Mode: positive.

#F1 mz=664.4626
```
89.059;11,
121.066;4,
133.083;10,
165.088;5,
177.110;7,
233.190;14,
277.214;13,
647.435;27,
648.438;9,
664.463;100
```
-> [M+NH4]+ of C34H62O11; best candidate, uncertain: Oxtoxynol-10, CC(C)(C)CC(C)(C)c1ccc(OCCOCCOCCOCCOCCOCCOCCOCCOCCOCCO)cc1. Retention time: 11.4 min.
Annotated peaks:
89.059 = C4H9O2+
121.066 = C8H9O+
177.110 = C8H17O4+
233.190 = C16H25O+
277.214 = C18H29O2+
647.435 = C34H63O11+ (NH3 lost)
664.463 = precursor
Structure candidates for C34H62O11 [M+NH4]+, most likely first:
Oxtoxynol-10, CC(C)(C)CC(C)(C)c1ccc(OCCOCCOCCOCCOCCOCCOCCOCCOCCOCCO)cc1, p=59%
CCCCCCCCc1ccc(OCCOCCOCCOCCOCCOCCOCCOCCOCCOCCO)cc1, p=10%
CCCCCC(C)(C)c1ccc(OCCOCCOCCOCCOCCOCCOCCOCCOCCOCCO)cc1, p=4%
something else, p=27%

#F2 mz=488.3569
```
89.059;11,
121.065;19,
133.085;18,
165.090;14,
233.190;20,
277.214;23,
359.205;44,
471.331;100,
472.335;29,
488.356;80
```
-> Likely CC(C)(C)CC(C)(C)c1ccc(OCCOCCOCCOCCOCCOCCO)cc1 (C26H46O7, [M+NH4]+). Class: Benzene and substituted derivatives. Retention time: 11.4 min.
Annotated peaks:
121.065 = C8H9O+
165.090 = C10H13O2+
233.190 = C16H25O+
359.205 = C18H31O7+ (C8H19N lost)
471.331 = C26H47O7+ (NH3 lost)
488.356 = precursor
Structure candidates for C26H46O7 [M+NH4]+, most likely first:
CC(C)(C)CC(C)(C)c1ccc(OCCOCCOCCOCCOCCOCCO)cc1, p=75%
something else, p=25%

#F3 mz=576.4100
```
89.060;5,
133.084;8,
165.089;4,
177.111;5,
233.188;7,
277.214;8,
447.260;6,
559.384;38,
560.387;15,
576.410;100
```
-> Likely Anapoe-X-114, CC(C)(C)CC(C)(C)c1ccc(OCCOCCOCCOCCOCCOCCOCCOCCO)cc1 (C30H54O9, [M+NH4]+). Class: Benzene and substituted derivatives. Retention time: 11.4 min.
Annotated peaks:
89.060 = C4H9O2+
133.084 = C6H13O3+
165.089 = C10H13O2+
177.111 = C8H17O4+
233.188 = C16H25O+
277.214 = C18H29O2+
447.260 = C22H39O9+ (C8H19N lost)
559.384 = C30H55O9+ (NH3 lost)
576.410 = precursor
Structure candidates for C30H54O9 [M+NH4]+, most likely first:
Anapoe-X-114, CC(C)(C)CC(C)(C)c1ccc(OCCOCCOCCOCCOCCOCCOCCOCCO)cc1, p=75%
CCCCCCCCc1ccc(OCCOCCOCCOCCOCCOCCOCCOCCO)cc1, p=4%
something else, p=21%

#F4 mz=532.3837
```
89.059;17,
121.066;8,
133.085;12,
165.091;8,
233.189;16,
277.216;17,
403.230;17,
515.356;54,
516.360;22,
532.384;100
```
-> Likely CC(C)(C)CC(C)(C)c1ccc(OCCOCCOCCOCCOCCOCCOCCO)cc1 (C28H50O8, [M+NH4]+). Class: Benzene and substituted derivatives. Retention time: 11.4 min.
Annotated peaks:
121.066 = C8H9O+
165.091 = C10H13O2+
233.189 = C16H25O+
277.216 = C18H29O2+
403.230 = C20H35O8+ (C8H19N lost)
515.356 = C28H51O8+ (NH3 lost)
Structure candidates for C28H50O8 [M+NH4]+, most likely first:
CC(C)(C)CC(C)(C)c1ccc(OCCOCCOCCOCCOCCOCCOCCO)cc1, p=76%
CCCCCC(C)(C)c1ccc(OCCOCCOCCOCCOCCOCCOCCO)cc1, p=4%
something else, p=20%

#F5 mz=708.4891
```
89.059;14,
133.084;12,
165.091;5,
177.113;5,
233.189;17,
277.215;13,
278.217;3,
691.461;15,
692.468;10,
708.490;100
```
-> [M+NH4]+ of C36H66O12; best candidate, uncertain: Octoxynol-11, CC(C)(C)CC(C)(C)c1ccc(OCCOCCOCCOCCOCCOCCOCCOCCOCCOCCOCCO)cc1. Retention time: 11.4 min.
Annotated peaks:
89.059 = C4H9O2+
133.084 = C6H13O3+
165.091 = C10H13O2+
177.113 = C8H17O4+
233.189 = C16H25O+
277.215 = C18H29O2+
691.461 = C36H67O12+ (NH3 lost)
Structure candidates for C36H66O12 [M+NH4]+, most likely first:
Octoxynol-11, CC(C)(C)CC(C)(C)c1ccc(OCCOCCOCCOCCOCCOCCOCCOCCOCCOCCOCCO)cc1, p=50%
CCCCCCCCc1ccc(OCCOCCOCCOCCOCCOCCOCCOCCOCCOCCOCCO)cc1, p=11%
something else, p=39%

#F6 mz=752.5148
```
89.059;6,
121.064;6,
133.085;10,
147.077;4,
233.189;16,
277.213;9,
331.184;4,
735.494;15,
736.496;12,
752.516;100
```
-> Likely formula C38H70O13 ([M+NH4]+, ion C38H74NO13+). Retention time: 11.5 min.
Annotated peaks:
89.059 = C4H9O2+
121.064 = C8H9O+
133.085 = C6H13O3+
233.189 = C16H25O+
277.213 = C18H29O2+
752.516 = precursor
Structure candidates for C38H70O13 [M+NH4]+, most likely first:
CC(C)(C)CC(C)(C)c1ccc(OCCOCCOCCOCCOCCOCCOCCOCCOCCOCCOCCOCCO)cc1, p=51%
CCCCCCCCc1ccc(OCCOCCOCCOCCOCCOCCOCCOCCOCCOCCOCCOCCO)cc1, p=15%
something else, p=34%

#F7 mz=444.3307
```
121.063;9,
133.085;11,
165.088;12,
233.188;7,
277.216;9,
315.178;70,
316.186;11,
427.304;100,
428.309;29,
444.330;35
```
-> Likely CC(C)(C)CC(C)(C)c1ccc(OCCOCCOCCOCCOCCO)cc1 (C24H42O6, [M+NH4]+). Class: Benzene and substituted derivatives. Retention time: 11.5 min.
Annotated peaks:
233.188 = C16H25O+
315.178 = C16H27O6+ (C8H19N lost)
427.304 = C24H43O6+ (NH3 lost)
444.330 = precursor
Structure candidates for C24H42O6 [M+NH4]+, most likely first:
CC(C)(C)CC(C)(C)c1ccc(OCCOCCOCCOCCOCCO)cc1, p=74%
CCCCCC(C)(C)c1ccc(OCCOCCOCCOCCOCCO)cc1, p=5%
something else, p=21%

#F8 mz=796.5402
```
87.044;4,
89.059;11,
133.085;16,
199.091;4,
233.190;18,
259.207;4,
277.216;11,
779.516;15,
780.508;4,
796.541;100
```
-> Best ion formula, uncertain: C40H78NO14+. Retention time: 11.5 min.
Annotated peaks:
87.044 = C4H7O2+
89.059 = C4H9O2+
133.085 = C6H13O3+
233.190 = C16H25O+
259.207 = C18H27O+
277.216 = C18H29O2+
779.516 = C40H75O14+ (NH3 lost)
780.508 = C39H74NO14+ (CH4 lost)
796.541 = precursor
Structure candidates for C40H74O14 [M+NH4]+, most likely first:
Triton X-100.13, CC(C)(C)CC(C)(C)c1ccc(OCCOCCOCCOCCOCCOCCOCCOCCOCCOCCOCCOCCOCCO)cc1, p=14%
CCCCCCCCc1ccc(OCCOCCOCCOCCOCCOCCOCCOCCOCCOCCOCCOCCOCCO)cc1, p=7%
something else, p=79%

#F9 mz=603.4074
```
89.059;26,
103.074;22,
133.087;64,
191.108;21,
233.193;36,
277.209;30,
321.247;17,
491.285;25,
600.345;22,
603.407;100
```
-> Best ion formula, uncertain: C32H59O10+. A better scan would help confirm this. Some main peaks are unassigned, so the spectrum may be mixed. Retention time: 11.6 min.

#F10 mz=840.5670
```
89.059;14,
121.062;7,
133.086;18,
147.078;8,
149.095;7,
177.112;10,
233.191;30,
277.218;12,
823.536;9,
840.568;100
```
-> Best ion formula, uncertain: C42H82NO15+. Retention time: 11.6 min.
Annotated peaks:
89.059 = C4H9O2+
133.086 = C6H13O3+
149.095 = C10H13O+
177.112 = C8H17O4+
233.191 = C16H25O+
823.536 = C42H79O15+ (NH3 lost)
840.568 = precursor
Structure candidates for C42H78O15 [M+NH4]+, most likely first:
Triton X-100.14, CC(C)(C)CC(C)(C)c1ccc(OCCOCCOCCOCCOCCOCCOCCOCCOCCOCCOCCOCCOCCOCCO)cc1, p=14%
CCCCCCCCc1ccc(OCCOCCOCCOCCOCCOCCOCCOCCOCCOCCOCCOCCOCCOCCO)cc1, p=11%
something else, p=75%

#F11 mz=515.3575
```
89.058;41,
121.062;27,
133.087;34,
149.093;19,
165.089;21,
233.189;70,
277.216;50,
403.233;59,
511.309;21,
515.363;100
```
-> Small ions: 89.058 C4H9O2+. Often a marker: 89.058 (polyethylene glycol unit); isomers are possible. Retention time: 11.7 min.

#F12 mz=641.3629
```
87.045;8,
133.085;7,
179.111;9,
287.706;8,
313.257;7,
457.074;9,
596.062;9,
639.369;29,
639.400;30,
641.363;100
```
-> Ion formula C32H58KO10+; adduct and structure open. This ion alone may not settle the call. Retention time: 11.7 min.

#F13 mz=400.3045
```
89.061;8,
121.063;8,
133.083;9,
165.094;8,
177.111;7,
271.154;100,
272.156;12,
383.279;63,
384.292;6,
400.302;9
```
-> [M+NH4]+ of C22H38O5; best candidate, uncertain: Triton X-45(n=4), CC(C)(C)CC(C)(C)c1ccc(OCCOCCOCCOCCO)cc1. Class: Benzene and substituted derivatives. A better scan would help confirm this. Retention time: 11.7 min.
Annotated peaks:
271.154 = C14H23O5+ (C8H19N lost)
383.279 = C22H39O5+ (NH3 lost)
400.302 = precursor
Structure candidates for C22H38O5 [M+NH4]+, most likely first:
Triton X-45(n=4), CC(C)(C)CC(C)(C)c1ccc(OCCOCCOCCOCCO)cc1, p=52%
something else, p=48%

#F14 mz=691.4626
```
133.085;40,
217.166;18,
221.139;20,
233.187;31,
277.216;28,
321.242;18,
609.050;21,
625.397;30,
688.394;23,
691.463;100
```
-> Best ion formula, uncertain: C36H67O12+. Retention time: 11.7 min.

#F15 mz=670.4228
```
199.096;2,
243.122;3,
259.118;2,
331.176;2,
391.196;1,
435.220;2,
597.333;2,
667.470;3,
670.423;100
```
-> Ion formula C28H64NO16+; adduct and structure open. This ion alone may not settle the call. Retention time: 11.8 min.

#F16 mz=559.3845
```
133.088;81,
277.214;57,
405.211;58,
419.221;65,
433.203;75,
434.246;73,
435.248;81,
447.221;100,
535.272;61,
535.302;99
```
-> Best ion formula, uncertain: C30H55O9+. A better scan would help confirm this. Some main peaks are unassigned, so the spectrum may be mixed. Retention time: 11.8 min.

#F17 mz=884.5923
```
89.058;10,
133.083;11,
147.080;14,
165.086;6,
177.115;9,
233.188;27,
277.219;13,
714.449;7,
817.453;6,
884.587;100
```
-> Small ions: 89.058 C4H9O2+. Often a marker: 89.058 (polyethylene glycol unit); isomers are possible. Retention time: 11.8 min.

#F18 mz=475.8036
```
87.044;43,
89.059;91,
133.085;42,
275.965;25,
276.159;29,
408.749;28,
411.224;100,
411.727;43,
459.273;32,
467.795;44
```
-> Small ions: 89.059 C4H9O2+, 87.044 C4H7O2+. Often a marker: 89.059 (polyethylene glycol unit); isomers are possible. Retention time: 11.8 min.

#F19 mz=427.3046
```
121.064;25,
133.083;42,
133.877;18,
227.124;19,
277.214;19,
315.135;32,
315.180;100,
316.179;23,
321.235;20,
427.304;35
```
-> Ion formula C24H43O6+; adduct and structure open. A better scan would help confirm this. Some main peaks are unassigned, so the spectrum may be mixed. Retention time: 11.9 min.

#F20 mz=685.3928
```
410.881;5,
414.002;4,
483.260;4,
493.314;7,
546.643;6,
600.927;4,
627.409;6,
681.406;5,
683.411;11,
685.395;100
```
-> Best ion formula, uncertain: C37H58NaO10+. A better scan would help confirm this. Retention time: 11.9 min.

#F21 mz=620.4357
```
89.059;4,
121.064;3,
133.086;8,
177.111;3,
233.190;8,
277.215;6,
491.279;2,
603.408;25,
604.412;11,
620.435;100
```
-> [M+NH4]+ of C32H58O10; best candidate, uncertain: Igepal CA, CC(C)(C)CC(C)(C)c1ccc(OCCOCCOCCOCCOCCOCCOCCOCCOCCO)cc1. Class: Benzene and substituted derivatives. Retention time: 11.9 min.
Annotated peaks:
89.059 = C4H9O2+
121.064 = C8H9O+
133.086 = C6H13O3+
177.111 = C8H17O4+
233.190 = C16H25O+
277.215 = C18H29O2+
491.279 = C24H43O10+ (C8H19N lost)
603.408 = C32H59O10+ (NH3 lost)
620.435 = precursor
Structure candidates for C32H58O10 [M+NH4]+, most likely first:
Igepal CA, CC(C)(C)CC(C)(C)c1ccc(OCCOCCOCCOCCOCCOCCOCCOCCOCCO)cc1, p=59%
CCCCCCCCc1ccc(OCCOCCOCCOCCOCCOCCOCCOCCOCCO)cc1, p=13%
something else, p=28%

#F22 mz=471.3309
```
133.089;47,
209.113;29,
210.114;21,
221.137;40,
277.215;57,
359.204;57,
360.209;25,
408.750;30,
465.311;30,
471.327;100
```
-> Best ion formula, uncertain: C26H47O7+. Some main peaks are unassigned, so the spectrum may be mixed. Retention time: 11.9 min.

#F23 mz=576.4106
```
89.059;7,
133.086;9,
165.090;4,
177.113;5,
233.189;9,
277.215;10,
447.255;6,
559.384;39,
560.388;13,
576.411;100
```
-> Likely Anapoe-X-114, CC(C)(C)CC(C)(C)c1ccc(OCCOCCOCCOCCOCCOCCOCCOCCO)cc1 (C30H54O9, [M+NH4]+). Class: Benzene and substituted derivatives. Retention time: 12.0 min.
Annotated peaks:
89.059 = C4H9O2+
133.086 = C6H13O3+
165.090 = C10H13O2+
177.113 = C8H17O4+
233.189 = C16H25O+
277.215 = C18H29O2+
447.255 = C22H39O9+ (C8H19N lost)
559.384 = C30H55O9+ (NH3 lost)
576.411 = precursor
Structure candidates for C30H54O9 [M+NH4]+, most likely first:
Anapoe-X-114, CC(C)(C)CC(C)(C)c1ccc(OCCOCCOCCOCCOCCOCCOCCOCCO)cc1, p=75%
CCCCCCCCc1ccc(OCCOCCOCCOCCOCCOCCOCCOCCO)cc1, p=4%
something else, p=21%

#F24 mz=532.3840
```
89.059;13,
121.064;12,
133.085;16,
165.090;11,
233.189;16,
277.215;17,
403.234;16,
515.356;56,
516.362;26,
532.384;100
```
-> Likely CC(C)(C)CC(C)(C)c1ccc(OCCOCCOCCOCCOCCOCCOCCO)cc1 (C28H50O8, [M+NH4]+). Class: Benzene and substituted derivatives. Retention time: 12.0 min.
Annotated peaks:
121.064 = C8H9O+
165.090 = C10H13O2+
233.189 = C16H25O+
277.215 = C18H29O2+
403.234 = C20H35O8+ (C8H19N lost)
515.356 = C28H51O8+ (NH3 lost)
532.384 = precursor
Structure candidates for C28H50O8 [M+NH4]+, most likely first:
CC(C)(C)CC(C)(C)c1ccc(OCCOCCOCCOCCOCCOCCOCCO)cc1, p=76%
CCCCCC(C)(C)c1ccc(OCCOCCOCCOCCOCCOCCOCCO)cc1, p=4%
something else, p=20%

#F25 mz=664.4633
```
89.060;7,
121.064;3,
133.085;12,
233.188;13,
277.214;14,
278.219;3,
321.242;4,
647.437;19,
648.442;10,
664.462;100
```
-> [M+NH4]+ of C34H62O11; best candidate, uncertain: Oxtoxynol-10, CC(C)(C)CC(C)(C)c1ccc(OCCOCCOCCOCCOCCOCCOCCOCCOCCOCCO)cc1. Retention time: 12.0 min.
Annotated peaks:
89.060 = C4H9O2+
121.064 = C8H9O+
133.085 = C6H13O3+
233.188 = C16H25O+
277.214 = C18H29O2+
321.242 = C20H33O3+
647.437 = C34H63O11+ (NH3 lost)
664.462 = precursor
Structure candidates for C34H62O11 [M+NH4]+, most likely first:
Oxtoxynol-10, CC(C)(C)CC(C)(C)c1ccc(OCCOCCOCCOCCOCCOCCOCCOCCOCCOCCO)cc1, p=59%
CCCCCCCCc1ccc(OCCOCCOCCOCCOCCOCCOCCOCCOCCOCCO)cc1, p=10%
CCCCCC(C)(C)c1ccc(OCCOCCOCCOCCOCCOCCOCCOCCOCCOCCO)cc1, p=4%
something else, p=27%

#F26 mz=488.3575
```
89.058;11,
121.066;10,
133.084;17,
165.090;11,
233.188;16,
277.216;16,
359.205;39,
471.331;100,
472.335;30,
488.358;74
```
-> Likely CC(C)(C)CC(C)(C)c1ccc(OCCOCCOCCOCCOCCOCCO)cc1 (C26H46O7, [M+NH4]+). Class: Benzene and substituted derivatives. Retention time: 12.0 min.
Annotated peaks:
121.066 = C8H9O+
165.090 = C10H13O2+
233.188 = C16H25O+
359.205 = C18H31O7+ (C8H19N lost)
471.331 = C26H47O7+ (NH3 lost)
488.358 = precursor
Structure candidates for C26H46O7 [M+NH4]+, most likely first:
CC(C)(C)CC(C)(C)c1ccc(OCCOCCOCCOCCOCCOCCO)cc1, p=76%
something else, p=24%

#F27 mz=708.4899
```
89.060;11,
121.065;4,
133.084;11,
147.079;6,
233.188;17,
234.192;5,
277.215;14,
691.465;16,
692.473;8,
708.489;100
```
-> [M+NH4]+ of C36H66O12; best candidate, uncertain: Octoxynol-11, CC(C)(C)CC(C)(C)c1ccc(OCCOCCOCCOCCOCCOCCOCCOCCOCCOCCOCCO)cc1. Retention time: 12.0 min.
Annotated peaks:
89.060 = C4H9O2+
121.065 = C8H9O+
133.084 = C6H13O3+
147.079 = C10H11O+
233.188 = C16H25O+
277.215 = C18H29O2+
691.465 = C36H67O12+ (NH3 lost)
708.489 = precursor
Structure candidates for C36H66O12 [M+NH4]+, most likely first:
Octoxynol-11, CC(C)(C)CC(C)(C)c1ccc(OCCOCCOCCOCCOCCOCCOCCOCCOCCOCCOCCO)cc1, p=50%
CCCCCCCCc1ccc(OCCOCCOCCOCCOCCOCCOCCOCCOCCOCCOCCO)cc1, p=11%
something else, p=39%

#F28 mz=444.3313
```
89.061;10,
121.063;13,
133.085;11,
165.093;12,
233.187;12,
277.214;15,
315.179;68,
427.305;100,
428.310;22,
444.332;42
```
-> Likely CC(C)(C)CC(C)(C)c1ccc(OCCOCCOCCOCCOCCO)cc1 (C24H42O6, [M+NH4]+). Class: Benzene and substituted derivatives. Retention time: 12.0 min.
Annotated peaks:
121.063 = C8H9O+
233.187 = C16H25O+
315.179 = C16H27O6+ (C8H19N lost)
427.305 = C24H43O6+ (NH3 lost)
444.332 = precursor
Structure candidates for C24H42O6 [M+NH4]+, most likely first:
CC(C)(C)CC(C)(C)c1ccc(OCCOCCOCCOCCOCCO)cc1, p=74%
CCCCCC(C)(C)c1ccc(OCCOCCOCCOCCOCCO)cc1, p=5%
something else, p=21%

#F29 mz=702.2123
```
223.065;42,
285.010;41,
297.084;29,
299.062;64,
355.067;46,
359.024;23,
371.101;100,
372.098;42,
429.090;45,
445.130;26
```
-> Likely siloxane background ion. A better scan would help confirm this. Retention time: 12.0 min.

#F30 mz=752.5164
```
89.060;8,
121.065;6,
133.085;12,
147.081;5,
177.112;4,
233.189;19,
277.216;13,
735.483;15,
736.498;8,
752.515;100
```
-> Likely formula C38H70O13 ([M+NH4]+, ion C38H74NO13+). Retention time: 12.1 min.
Annotated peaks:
89.060 = C4H9O2+
121.065 = C8H9O+
133.085 = C6H13O3+
147.081 = C10H11O+
177.112 = C8H17O4+
233.189 = C16H25O+
277.216 = C18H29O2+
735.483 = C38H71O13+ (NH3 lost)
752.515 = precursor
Structure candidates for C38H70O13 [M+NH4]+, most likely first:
CC(C)(C)CC(C)(C)c1ccc(OCCOCCOCCOCCOCCOCCOCCOCCOCCOCCOCCOCCO)cc1, p=51%
CCCCCCCCc1ccc(OCCOCCOCCOCCOCCOCCOCCOCCOCCOCCOCCOCCO)cc1, p=15%
something else, p=34%

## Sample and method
Species: Citrus sinensis
Acquired on: maXis 4G
Sample: extract: ethanol (100%); material: leaf
Dataset: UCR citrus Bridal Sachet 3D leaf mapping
Tags: citrus, orange, HLB, greening, leaf
